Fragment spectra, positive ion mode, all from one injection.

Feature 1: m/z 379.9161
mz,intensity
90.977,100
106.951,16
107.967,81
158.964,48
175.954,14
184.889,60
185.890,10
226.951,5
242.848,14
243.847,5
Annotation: Reads as inorganic or metal-containing ion. Eluted at 536 s.

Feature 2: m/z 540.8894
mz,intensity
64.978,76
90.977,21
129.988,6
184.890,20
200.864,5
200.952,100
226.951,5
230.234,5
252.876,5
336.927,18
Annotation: Reads as inorganic or metal-containing ion. Eluted at 546 s.

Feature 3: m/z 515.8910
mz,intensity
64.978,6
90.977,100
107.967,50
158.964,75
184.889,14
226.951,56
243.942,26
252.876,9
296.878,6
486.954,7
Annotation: Reads as inorganic or metal-containing ion. Eluted at 551 s.

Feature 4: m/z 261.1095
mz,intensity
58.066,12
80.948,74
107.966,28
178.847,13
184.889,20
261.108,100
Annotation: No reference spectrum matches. Formula candidates: C11H21N2OS2+, score 0.18. Eluted at 554 s.

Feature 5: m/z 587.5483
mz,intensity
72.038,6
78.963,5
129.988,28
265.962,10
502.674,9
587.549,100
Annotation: Composition C36H72N2NaO2+; not identified further. Another ion of the same compound would help confirm this. Eluted at 567 s.

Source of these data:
This injection: blank injection
